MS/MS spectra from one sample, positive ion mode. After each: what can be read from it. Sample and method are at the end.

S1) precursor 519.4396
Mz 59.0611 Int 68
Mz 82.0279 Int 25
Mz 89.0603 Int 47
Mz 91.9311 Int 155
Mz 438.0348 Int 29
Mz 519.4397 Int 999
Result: The ion is C31H60NaO4+. Another ion of the same compound would help confirm this. Observed at 1.2 min.

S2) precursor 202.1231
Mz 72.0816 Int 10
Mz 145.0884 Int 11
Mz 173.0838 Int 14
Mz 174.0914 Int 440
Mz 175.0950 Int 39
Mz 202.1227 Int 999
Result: [M+H]+ of C13H15NO; best candidate, uncertain: 6-ethoxy-2,4-dimethylquinoline, CCOc1ccc2nc(C)cc(C)c2c1. Observed at 1.0 min.
Candidates for C13H15NO [M+H]+, with the chance of each: 6-ethoxy-2,4-dimethylquinoline, CCOc1ccc2nc(C)cc(C)c2c1, p=66% | something else, p=34%
Annotated peaks: m/z 202.1227 C13H16NO+ precursor | m/z 174.0914 C11H12NO+ loss of C2H4

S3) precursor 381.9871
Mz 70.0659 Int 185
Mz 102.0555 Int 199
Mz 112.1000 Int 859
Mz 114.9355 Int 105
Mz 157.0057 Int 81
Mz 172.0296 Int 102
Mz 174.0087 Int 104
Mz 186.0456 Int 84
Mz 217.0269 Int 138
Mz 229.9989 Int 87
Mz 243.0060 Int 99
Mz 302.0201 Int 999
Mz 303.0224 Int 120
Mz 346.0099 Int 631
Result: Reads as iron adduct ion (FeC13H12NO9+). Observed at 1.5 min.

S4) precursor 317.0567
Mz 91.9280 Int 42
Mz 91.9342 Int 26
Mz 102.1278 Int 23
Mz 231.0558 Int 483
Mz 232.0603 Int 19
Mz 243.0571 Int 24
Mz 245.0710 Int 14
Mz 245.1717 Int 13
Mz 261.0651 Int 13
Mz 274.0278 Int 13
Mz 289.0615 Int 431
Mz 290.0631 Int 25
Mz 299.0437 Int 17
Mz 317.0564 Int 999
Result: Neutral losses: CO to 289.0615, C3H2O3 to 231.0558. Observed at 1.5 min.

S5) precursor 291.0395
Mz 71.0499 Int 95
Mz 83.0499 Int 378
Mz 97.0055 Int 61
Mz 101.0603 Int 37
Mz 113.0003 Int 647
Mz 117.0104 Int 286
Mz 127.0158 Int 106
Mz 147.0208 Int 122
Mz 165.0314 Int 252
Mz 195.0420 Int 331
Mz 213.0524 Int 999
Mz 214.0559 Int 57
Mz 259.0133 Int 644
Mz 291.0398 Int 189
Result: Likely metal adduct ion. Observed at 1.7 min.

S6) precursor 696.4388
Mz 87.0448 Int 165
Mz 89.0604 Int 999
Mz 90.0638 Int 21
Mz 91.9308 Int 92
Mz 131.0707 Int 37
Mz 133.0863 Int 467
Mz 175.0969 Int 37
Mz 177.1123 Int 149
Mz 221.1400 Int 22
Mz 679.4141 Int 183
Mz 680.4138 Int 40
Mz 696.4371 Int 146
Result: [M+NH4]+ of C30H62O16, probably HO-PEG15-OH, OCCOCCOCCOCCOCCOCCOCCOCCOCCOCCOCCOCCOCCOCCOCCO. Likely class: Organooxygen compounds. Observed at 1.6 min.
Candidates for C30H62O16 [M+NH4]+, with the chance of each: HO-PEG15-OH, OCCOCCOCCOCCOCCOCCOCCOCCOCCOCCOCCOCCOCCOCCOCCO, p=88% | something else, p=12%
Annotated peaks: m/z 696.4371 C30H66NO16+ precursor | m/z 680.4138 C29H62NO16+ loss of CH4 | m/z 679.4141 C30H63O16+ loss of NH3 | m/z 177.1123 C8H17O4+ (*CCOCCOCCOCCO) | m/z 133.0863 C6H13O3+ (*CCOCCOCCO) | m/z 89.0604 C4H9O2+ (*CCOCCO) | m/z 87.0448 C4H7O2+

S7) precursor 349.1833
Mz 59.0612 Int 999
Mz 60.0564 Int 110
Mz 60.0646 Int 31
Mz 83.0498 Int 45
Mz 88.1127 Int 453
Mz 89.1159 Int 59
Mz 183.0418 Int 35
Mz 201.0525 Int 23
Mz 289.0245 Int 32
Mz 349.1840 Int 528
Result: Ion formula probably C14H30NaO8+. Another ion of the same compound would help confirm this. Some main peaks are unassigned, so the spectrum may be mixed. Observed at 1.7 min.

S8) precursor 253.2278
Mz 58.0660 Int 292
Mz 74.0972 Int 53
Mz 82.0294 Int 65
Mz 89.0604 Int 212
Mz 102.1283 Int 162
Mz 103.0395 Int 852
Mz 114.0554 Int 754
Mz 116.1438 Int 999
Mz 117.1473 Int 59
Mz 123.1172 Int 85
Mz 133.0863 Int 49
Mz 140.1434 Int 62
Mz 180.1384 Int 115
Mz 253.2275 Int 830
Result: Small ions: 140.1434 C9H18N+, 123.1172 C9H15+, 116.1438 C7H18N+, 102.1283 C6H16N+, 82.0294 C4H4NO+, 74.0972 C4H12N+, 58.0660 C3H8N+. Observed at 1.7 min.

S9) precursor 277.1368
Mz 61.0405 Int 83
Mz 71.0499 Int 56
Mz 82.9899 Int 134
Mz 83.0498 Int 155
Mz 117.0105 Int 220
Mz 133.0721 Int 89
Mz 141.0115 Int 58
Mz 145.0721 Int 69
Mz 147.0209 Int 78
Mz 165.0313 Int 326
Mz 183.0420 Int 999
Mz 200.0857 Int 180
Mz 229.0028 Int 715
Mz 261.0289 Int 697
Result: Ion formula probably C7H17N8O4+. This scan alone may not settle the call. Some main peaks are unassigned, so the spectrum may be mixed. Observed at 1.6 min.

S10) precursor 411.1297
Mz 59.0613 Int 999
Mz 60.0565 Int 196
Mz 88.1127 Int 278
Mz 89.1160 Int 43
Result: Small ions: 88.1127 C5H14N+, 59.0613 C2H7N2+. Formula candidates: C20H19N4O6+ 0.21. Observed at 1.7 min.

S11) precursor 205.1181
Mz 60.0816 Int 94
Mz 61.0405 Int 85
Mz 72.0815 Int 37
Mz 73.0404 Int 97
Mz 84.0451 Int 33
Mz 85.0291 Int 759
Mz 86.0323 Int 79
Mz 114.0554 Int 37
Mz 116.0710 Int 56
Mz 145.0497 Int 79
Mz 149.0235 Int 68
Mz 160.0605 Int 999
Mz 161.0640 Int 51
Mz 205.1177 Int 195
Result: Neutral losses: C2H7N to 160.0605. Small ions: 116.0710 C5H10NO2+, 85.0291 C4H5O2+, 73.0404 C2H5N2O+, 60.0816 C3H10N+. Commonly read as 85.0291 (the acylcarnitine marker), though other structures fit. Observed at 1.6 min.

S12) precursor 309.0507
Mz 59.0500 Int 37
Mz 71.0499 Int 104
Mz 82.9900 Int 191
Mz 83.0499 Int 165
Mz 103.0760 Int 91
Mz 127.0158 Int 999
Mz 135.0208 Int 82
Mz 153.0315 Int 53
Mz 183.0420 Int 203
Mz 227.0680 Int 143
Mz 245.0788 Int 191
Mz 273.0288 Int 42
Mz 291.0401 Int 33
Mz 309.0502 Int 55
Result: Ion formula probably C7H19O9P2+. Observed at 1.5 min.
Candidates for C7H18O9P2 [M+H]+, with the chance of each: COP(=O)(OC)OCC(CO)(CO)COP(O)O (in silico), p=14% | something else, p=86%
Annotated peaks: m/z 309.0502 C7H19O9P2+ precursor | m/z 273.0288 C7H15O7P2+ loss of 2 H2O | m/z 227.0680 C7H16O6P+ loss of H3O3P | m/z 183.0420 C5H12O5P+ | m/z 153.0315 C4H10O4P+ | m/z 135.0208 C4H8O3P+ | m/z 127.0158 C2H8O4P+ | m/z 103.0760 C5H11O2+ | m/z 83.0499 C5H7O+ | m/z 82.9900 H4O3P+ | m/z 71.0499 C4H7O+

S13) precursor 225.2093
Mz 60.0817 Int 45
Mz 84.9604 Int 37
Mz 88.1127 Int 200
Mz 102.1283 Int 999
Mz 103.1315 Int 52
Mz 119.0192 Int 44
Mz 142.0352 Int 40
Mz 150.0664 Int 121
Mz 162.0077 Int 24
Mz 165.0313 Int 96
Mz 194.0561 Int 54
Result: Small ions: 102.1283 C6H16N+, 88.1127 C5H14N+. Observed at 1.7 min.

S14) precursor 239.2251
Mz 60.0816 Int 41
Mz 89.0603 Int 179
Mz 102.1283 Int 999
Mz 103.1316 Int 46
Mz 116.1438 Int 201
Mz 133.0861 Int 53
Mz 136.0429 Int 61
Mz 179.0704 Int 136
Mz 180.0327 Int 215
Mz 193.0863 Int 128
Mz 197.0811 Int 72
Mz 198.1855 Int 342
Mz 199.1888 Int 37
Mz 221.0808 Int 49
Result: Small ions: 116.1438 C7H18N+, 102.1283 C6H16N+. Observed at 1.7 min.

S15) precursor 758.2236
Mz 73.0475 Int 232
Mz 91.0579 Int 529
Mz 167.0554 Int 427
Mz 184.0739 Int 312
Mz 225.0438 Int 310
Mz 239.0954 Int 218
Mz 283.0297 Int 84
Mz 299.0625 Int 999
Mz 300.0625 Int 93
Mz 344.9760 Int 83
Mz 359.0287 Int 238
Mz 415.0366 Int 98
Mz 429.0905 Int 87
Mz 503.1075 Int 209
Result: Likely siloxane background ion. Observed at 0.9 min.

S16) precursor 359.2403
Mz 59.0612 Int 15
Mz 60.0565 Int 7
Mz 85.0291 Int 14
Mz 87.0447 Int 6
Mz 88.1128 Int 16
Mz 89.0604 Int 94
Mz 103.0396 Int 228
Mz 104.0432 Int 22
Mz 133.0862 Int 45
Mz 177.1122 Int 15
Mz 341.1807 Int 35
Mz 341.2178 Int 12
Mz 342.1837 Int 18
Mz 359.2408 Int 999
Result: Ion C17H36NaO6+, likely [M+Na]+ of C17H36O6; structure open. Likely class: Organooxygen compounds. Another ion of the same compound would help confirm this. Observed at 1.7 min.
Annotated peaks: m/z 359.2408 C17H36NaO6+ precursor | m/z 177.1122 C8H17O4+ | m/z 133.0862 C6H13O3+ | m/z 103.0396 C4H7O3+ | m/z 89.0604 C4H9O2+ | m/z 85.0291 C4H5O2+

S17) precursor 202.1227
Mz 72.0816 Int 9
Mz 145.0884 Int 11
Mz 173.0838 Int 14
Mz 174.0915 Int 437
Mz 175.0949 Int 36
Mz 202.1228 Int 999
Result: [M+H]+ of C13H15NO; best candidate, uncertain: 6-ethoxy-2,4-dimethylquinoline, CCOc1ccc2nc(C)cc(C)c2c1. Observed at 0.0 min.
Candidates for C13H15NO [M+H]+, with the chance of each: 6-ethoxy-2,4-dimethylquinoline, CCOc1ccc2nc(C)cc(C)c2c1, p=66% | something else, p=34%
Annotated peaks: m/z 202.1228 C13H16NO+ precursor | m/z 174.0915 C11H12NO+ loss of C2H4

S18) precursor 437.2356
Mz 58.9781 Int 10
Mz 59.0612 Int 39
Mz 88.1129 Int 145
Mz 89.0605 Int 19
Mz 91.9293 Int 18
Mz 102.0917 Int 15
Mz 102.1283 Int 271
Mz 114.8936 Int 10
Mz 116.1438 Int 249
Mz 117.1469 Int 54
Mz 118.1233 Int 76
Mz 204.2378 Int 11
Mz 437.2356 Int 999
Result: Small ions: 118.1233 C6H16NO+, 116.1438 C7H18N+, 102.1283 C6H16N+, 89.0605 C4H9O2+, 88.1129 C5H14N+, 59.0612 C2H7N2+. Observed at 1.7 min.

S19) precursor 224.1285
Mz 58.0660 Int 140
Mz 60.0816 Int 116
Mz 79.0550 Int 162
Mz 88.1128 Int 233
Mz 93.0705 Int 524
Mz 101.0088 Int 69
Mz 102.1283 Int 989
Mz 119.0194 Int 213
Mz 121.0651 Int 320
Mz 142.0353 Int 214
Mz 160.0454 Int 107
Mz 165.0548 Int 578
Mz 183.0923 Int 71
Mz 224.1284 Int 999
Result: The ion is C12H18NO3+. Observed at 1.5 min.
Annotated peaks: m/z 224.1284 C12H18NO3+ precursor | m/z 165.0548 C9H9O3+ loss of C3H9N | m/z 121.0651 C8H9O+ | m/z 93.0705 C7H9+ | m/z 88.1128 C5H14N+ | m/z 79.0550 C6H7+ | m/z 60.0816 C3H10N+ | m/z 58.0660 C3H8N+

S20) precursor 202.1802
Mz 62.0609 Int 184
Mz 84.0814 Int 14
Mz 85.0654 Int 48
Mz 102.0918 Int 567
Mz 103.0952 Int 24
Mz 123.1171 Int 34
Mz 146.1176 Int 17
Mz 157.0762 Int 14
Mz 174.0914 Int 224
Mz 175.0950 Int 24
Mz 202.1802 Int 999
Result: [M+H]+ of C11H23NO2, probably 4-Hydroxy-1-(2-hydroxyethyl)-2,2,6,6-tetramethylpiperidine, CC1(C)CC(O)CC(C)(C)N1CCO. Likely class: Piperidines. Observed at 1.7 min.
Candidates for C11H23NO2 [M+H]+, with the chance of each: 4-Hydroxy-1-(2-hydroxyethyl)-2,2,6,6-tetramethylpiperidine, CC1(C)CC(O)CC(C)(C)N1CCO, p=76% | 1-(2-hydroxyethyl)-2,2,5,6-tetramethylpiperidin-4-ol, CC1C(O)CC(C)(C)N(CCO)C1C, p=4% | 1-(2-hydroxyethyl)-2,2,5,5-tetramethylpiperidin-4-ol, CC1(C)CN(CCO)C(C)(C)CC1O, p=4% | something else, p=16%
Annotated peaks: m/z 202.1802 C11H24NO2+ precursor | m/z 123.1171 C9H15+ loss of C2H9NO2 | m/z 102.0918 C5H12NO+ | m/z 85.0654 C5H9O+ | m/z 62.0609 C2H8NO+

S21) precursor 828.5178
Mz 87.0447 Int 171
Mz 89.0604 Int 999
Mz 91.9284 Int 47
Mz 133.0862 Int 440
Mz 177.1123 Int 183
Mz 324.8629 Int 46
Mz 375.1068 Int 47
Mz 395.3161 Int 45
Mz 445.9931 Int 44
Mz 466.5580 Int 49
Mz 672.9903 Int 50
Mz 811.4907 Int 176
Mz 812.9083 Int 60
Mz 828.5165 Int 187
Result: [M+NH4]+ of C36H74O19; best candidate, uncertain: OCCOCCOCCOCCOCCOCCOCCOCCOCCOCCOCCOCCOCCOCCOCCOCCOCCOCCO. Observed at 1.6 min.
Candidates for C36H74O19 [M+NH4]+, with the chance of each: OCCOCCOCCOCCOCCOCCOCCOCCOCCOCCOCCOCCOCCOCCOCCOCCOCCOCCO, p=67% | something else, p=33%
Annotated peaks: m/z 828.5165 C36H78NO19+ precursor | m/z 811.4907 C36H75O19+ loss of NH3 | m/z 395.3161 C24H43O4+ | m/z 177.1123 C8H17O4+ | m/z 133.0862 C6H13O3+ | m/z 89.0604 C4H9O2+ | m/z 87.0447 C4H7O2+

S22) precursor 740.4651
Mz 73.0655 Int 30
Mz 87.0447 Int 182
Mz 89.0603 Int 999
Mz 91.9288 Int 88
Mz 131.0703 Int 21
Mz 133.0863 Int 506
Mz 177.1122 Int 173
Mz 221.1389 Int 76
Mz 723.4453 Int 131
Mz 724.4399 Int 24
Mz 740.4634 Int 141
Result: [M+NH4]+ of C32H66O17, probably HO-PEG16-OH, OCCOCCOCCOCCOCCOCCOCCOCCOCCOCCOCCOCCOCCOCCOCCOCCO. Likely class: Organooxygen compounds. Observed at 1.6 min.
Candidates for C32H66O17 [M+NH4]+, with the chance of each: HO-PEG16-OH, OCCOCCOCCOCCOCCOCCOCCOCCOCCOCCOCCOCCOCCOCCOCCOCCO, p=82% | something else, p=18%
Annotated peaks: m/z 740.4634 C32H70NO17+ precursor | m/z 723.4453 C32H67O17+ loss of NH3 | m/z 221.1389 C10H21O5+ (*CCOCCOCCOCCOCCO) | m/z 177.1122 C8H17O4+ (*CCOCCOCCOCCO) | m/z 133.0863 C6H13O3+ (*CCOCCOCCO) | m/z 89.0603 C4H9O2+ (*CCOCCO) | m/z 87.0447 C4H7O2+

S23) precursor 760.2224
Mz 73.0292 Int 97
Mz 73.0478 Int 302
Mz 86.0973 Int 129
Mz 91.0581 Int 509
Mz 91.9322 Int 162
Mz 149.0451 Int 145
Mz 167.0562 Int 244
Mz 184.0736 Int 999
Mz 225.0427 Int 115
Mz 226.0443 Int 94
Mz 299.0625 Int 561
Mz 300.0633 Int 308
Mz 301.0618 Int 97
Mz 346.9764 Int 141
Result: Small ions: 86.0973 C5H12N+, 73.0292 C3H5O2+. Observed at 0.3 min.

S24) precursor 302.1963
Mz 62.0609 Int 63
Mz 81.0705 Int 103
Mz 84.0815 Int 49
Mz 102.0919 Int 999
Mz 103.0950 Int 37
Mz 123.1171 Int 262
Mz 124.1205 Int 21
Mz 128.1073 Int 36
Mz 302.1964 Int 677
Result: [M+H]+ of C15H27NO5; best candidate, uncertain: CC1(C)CC(OC(=O)CCC(=O)O)CC(C)(C)N1CCO. Observed at 1.7 min.
Candidates for C15H27NO5 [M+H]+, with the chance of each: CC1(C)CC(OC(=O)CCC(=O)O)CC(C)(C)N1CCO, p=65% | CC1(C)CC(O)CC(C)(C)N1CCOC(=O)CCC(=O)O, p=5% | CCON1C(C)(C)CC(OC(=O)CCC(=O)O)CC1(C)C, p=4% | CC(O)N1C(C)(C)CC(OC(=O)CCC(=O)O)CC1(C)C, p=3% | something else, p=23%
Annotated peaks: m/z 302.1964 C15H28NO5+ precursor | m/z 123.1171 C9H15+ | m/z 102.0919 C5H12NO+ | m/z 84.0815 C5H10N+ | m/z 81.0705 C6H9+ | m/z 62.0609 C2H8NO+

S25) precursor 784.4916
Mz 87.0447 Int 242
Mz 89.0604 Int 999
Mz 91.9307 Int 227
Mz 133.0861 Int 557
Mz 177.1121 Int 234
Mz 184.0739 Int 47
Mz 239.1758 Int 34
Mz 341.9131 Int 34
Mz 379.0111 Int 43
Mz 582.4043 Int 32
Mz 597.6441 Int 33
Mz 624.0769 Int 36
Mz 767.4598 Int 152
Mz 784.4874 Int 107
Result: [M+NH4]+ of C34H70O18, probably HO-PEG17-OH, OCCOCCOCCOCCOCCOCCOCCOCCOCCOCCOCCOCCOCCOCCOCCOCCOCCO. Likely class: Organooxygen compounds. Observed at 1.6 min.
Candidates for C34H70O18 [M+NH4]+, with the chance of each: HO-PEG17-OH, OCCOCCOCCOCCOCCOCCOCCOCCOCCOCCOCCOCCOCCOCCOCCOCCOCCO, p=84% | something else, p=16%
Annotated peaks: m/z 784.4874 C34H74NO18+ precursor | m/z 177.1121 C8H17O4+ (*CCOCCOCCOCCO) | m/z 133.0861 C6H13O3+ (*CCOCCOCCO) | m/z 89.0604 C4H9O2+ (*CCOCCO) | m/z 87.0447 C4H7O2+

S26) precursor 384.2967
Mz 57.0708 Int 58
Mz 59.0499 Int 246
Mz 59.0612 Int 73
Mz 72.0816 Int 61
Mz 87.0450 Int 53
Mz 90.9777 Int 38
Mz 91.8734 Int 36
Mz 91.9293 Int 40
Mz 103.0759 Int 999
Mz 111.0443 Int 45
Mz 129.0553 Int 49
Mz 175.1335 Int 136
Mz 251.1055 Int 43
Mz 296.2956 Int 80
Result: Small ions: 87.0450 C4H7O2+, 72.0816 C4H10N+, 59.0612 C2H7N2+, 59.0499 C3H7O+, 57.0708 C4H9+. Formula candidates: C19H38N5O3+ 0.33. Observed at 0.3 min.

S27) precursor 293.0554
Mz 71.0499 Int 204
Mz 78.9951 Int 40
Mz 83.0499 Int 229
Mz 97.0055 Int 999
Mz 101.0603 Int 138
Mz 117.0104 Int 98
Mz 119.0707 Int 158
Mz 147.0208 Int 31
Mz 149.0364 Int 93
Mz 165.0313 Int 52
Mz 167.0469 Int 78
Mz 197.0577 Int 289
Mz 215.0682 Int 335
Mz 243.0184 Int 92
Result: Ion C7H19O8P2+, likely [M+H]+ of C7H18O8P2; structure open. Likely class: Organic phosphonic acids and derivatives. This scan alone may not settle the call. Observed at 1.6 min.
Candidates for C7H18O8P2 [M+H]+, with the chance of each: CP(=O)(O)OCC(CO)(CO)COP(C)(=O)O, p=37% | something else, p=63%
Annotated peaks: m/z 243.0184 C6H13O6P2+ loss of CH6O2 | m/z 197.0577 C6H14O5P+ loss of CH5O3P | m/z 167.0469 C5H12O4P+ | m/z 165.0313 C5H10O4P+ | m/z 149.0364 C5H10O3P+ | m/z 119.0707 C5H11O3+ | m/z 101.0603 C5H9O2+ | m/z 97.0055 CH6O3P+ | m/z 83.0499 C5H7O+ | m/z 71.0499 C4H7O+

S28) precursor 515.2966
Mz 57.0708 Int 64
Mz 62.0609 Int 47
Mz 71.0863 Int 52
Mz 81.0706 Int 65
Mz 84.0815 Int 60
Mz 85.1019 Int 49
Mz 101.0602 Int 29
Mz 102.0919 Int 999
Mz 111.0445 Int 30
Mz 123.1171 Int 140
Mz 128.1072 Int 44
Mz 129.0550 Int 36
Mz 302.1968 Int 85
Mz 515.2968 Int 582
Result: Small ions: 123.1171 C9H15+, 84.0815 C5H10N+, 81.0706 C6H9+, 71.0863 C5H11+, 57.0708 C4H9+. Formula candidates: C25H43N2O9+ 0.10. Observed at 1.7 min.

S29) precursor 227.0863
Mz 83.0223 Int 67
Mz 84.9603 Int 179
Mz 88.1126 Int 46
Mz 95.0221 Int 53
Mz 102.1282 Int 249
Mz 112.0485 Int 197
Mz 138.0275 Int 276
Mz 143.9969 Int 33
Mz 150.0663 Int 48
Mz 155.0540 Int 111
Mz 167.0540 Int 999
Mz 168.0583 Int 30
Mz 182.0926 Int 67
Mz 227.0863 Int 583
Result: Likely siloxane background ion. Observed at 1.6 min.

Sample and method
Source: Homo sapiens
Acquired on: Q-Exactive
Preparation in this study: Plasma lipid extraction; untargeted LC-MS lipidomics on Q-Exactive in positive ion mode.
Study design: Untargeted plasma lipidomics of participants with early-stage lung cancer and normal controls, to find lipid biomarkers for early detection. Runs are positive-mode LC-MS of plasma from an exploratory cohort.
Clinical group: normal control
Method: positive mode LC-MS, Q-Exactive
Material: plasma
Data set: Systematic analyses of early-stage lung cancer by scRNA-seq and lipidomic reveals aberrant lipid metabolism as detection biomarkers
